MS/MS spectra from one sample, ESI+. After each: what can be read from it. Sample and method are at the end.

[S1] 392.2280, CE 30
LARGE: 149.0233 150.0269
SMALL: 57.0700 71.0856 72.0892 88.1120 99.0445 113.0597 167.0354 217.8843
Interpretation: Best ion formula, uncertain: C18H34NO8+. Another ion of the same compound would help confirm this. Estimated probability 0.74. The spectrum may be mixed. Eluted at 678 s.
Assigned peaks: 149.0233 C8H5O3+; 113.0597 C6H9O2+; 99.0445 C5H7O2+; 88.1120 C5H14N+; 71.0856 C5H11+; 57.0700 C4H9+

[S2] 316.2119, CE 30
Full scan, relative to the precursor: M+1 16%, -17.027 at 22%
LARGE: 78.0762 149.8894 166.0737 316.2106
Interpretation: The ion is C16H30NO5+. A better scan would help confirm this. Much of the strong signal is not assigned to this ion. Eluted at 678 s.

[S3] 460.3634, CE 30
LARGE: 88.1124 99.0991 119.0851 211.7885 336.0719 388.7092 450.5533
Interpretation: The ion is C25H50NO6+. A better scan would help confirm this. Much of the strong signal is not assigned to this ion. The spectrum may be mixed. Eluted at 678 s.

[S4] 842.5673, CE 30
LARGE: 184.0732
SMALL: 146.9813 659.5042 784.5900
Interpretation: Best ion formula, uncertain: C47H82NNaO8P+. Estimated probability 0.82. The spectrum may be mixed. Eluted at 678 s.
Assigned peaks: 659.5042 C44H67O4+; 146.9813 C2H5NaO4P+

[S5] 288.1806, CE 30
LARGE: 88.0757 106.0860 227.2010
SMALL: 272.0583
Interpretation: Best ion formula, uncertain: C14H26NO5+. A better scan would help confirm this. Estimated probability 0.83. The spectrum may be mixed. Eluted at 678 s.
Assigned peaks: 106.0860 C4H12NO2+; 88.0757 C4H10NO+

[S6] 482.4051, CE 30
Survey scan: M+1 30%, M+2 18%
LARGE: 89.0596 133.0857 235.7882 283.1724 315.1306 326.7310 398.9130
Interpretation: Likely formula C25H52O7 ([M+NH4]+, ion C25H56NO7+). Likely class: Organooxygen compounds. A better scan would help confirm this. Estimated probability 0.87. Eluted at 679 s.
Possible structures for C25H52O7 [M+NH4]+ (probability): CCCCCCCCCCCCCOCCOCCOCCOCCOCCOCCO (25%); CCCCCCCCCCCC(C)OCCOCCOCCOCCOCCOCCO (in silico) (5%); not listed (70%)

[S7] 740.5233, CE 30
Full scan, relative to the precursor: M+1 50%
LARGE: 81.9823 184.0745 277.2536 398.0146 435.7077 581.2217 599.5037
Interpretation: Best ion formula, uncertain: C41H75NO8P+. Estimated probability 0.69. Eluted at 679 s.
Assigned peaks: 599.5037 C39H67O4+; 184.0745 C12H10NO+

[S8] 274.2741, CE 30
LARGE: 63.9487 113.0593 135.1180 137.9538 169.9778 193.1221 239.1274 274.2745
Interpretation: Best ion formula, uncertain: C16H36NO2+. Much of the strong signal is not assigned to this ion. The spectrum may be mixed. Eluted at 679 s.

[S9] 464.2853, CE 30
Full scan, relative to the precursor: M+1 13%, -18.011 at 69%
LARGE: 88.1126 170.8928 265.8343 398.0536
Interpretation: Best ion formula, uncertain: C22H42NO9+. Another ion of the same compound would help confirm this. Much of the strong signal is not assigned to this ion. Eluted at 680 s.

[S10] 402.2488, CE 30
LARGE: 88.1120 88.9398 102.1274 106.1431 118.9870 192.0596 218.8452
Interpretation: Best ion formula, uncertain: C20H36NO7+. Another ion of the same compound would help confirm this. Much of the strong signal is not assigned to this ion. The spectrum may be mixed. Eluted at 680 s.

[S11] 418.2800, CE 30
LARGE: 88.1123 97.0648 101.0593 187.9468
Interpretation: Best ion formula, uncertain: C21H40NO7+. Estimated probability 0.51. The spectrum may be mixed. Eluted at 680 s.
Assigned peaks: 101.0593 C5H9O2+; 97.0648 C6H9O+; 88.1123 C5H14N+

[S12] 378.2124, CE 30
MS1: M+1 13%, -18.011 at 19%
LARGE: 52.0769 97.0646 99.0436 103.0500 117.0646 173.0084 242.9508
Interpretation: Best ion formula, uncertain: C17H32NO8+. A better scan would help confirm this. Eluted at 681 s.

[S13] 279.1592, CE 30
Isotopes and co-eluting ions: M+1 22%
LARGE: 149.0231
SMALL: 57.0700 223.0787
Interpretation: Likely formula C16H22O4 ([M+H]+, ion C16H23O4+). Estimated probability 0.70. Eluted at 681 s.
Assigned peaks: 149.0231 C8H5O3+; 57.0700 C4H9+
Possible structures for C16H22O4 [M+H]+ (probability): Dibutyl phthalate, CCCCOC(=O)c1ccccc1C(=O)OCCCC (32%); Diisobutyl phthalate, CC(C)COC(=O)c1ccccc1C(=O)OCC(C)C (10%); Octyl hydrogen phthalate, CCCCCCCCOC(=O)c1ccccc1C(=O)O (7%); not listed (51%)

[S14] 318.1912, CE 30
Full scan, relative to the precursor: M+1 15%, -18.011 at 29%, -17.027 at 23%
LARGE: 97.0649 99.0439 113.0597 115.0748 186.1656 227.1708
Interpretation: Best ion formula, uncertain: C15H28NO6+. A better scan would help confirm this. Estimated probability 0.88. Eluted at 681 s.
Assigned peaks: 115.0748 C6H11O2+; 113.0597 C6H9O2+; 99.0439 C5H7O2+; 97.0649 C6H9O+

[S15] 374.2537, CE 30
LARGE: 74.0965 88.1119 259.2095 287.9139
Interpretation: Best ion formula, uncertain: C19H36NO6+. A better scan would help confirm this. Estimated probability 0.84. The spectrum may be mixed. Eluted at 681 s.
Assigned peaks: 88.1119 C5H14N+; 74.0965 C4H12N+

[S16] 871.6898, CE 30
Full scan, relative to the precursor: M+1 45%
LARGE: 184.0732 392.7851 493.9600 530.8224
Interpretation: Best ion formula, uncertain: C49H96N2O8P+. Eluted at 682 s.

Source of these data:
Species: Caenorhabditis elegans
MS platform: Thermo Orbitrap ID-X Tribrid
Sample metadata: genotype: osm-8(dr170) mutant; medium: NGM plates with OP50, 51 mM NaCl; time: day 1 adult; material: whole worms (day 1 adults); method: positive mode lipidomics, C18; chromatography: Reversed phase; Thermo Accucore Vanquish C18+ UHPLC (100 x 2.1mm, 1.5um)
Title: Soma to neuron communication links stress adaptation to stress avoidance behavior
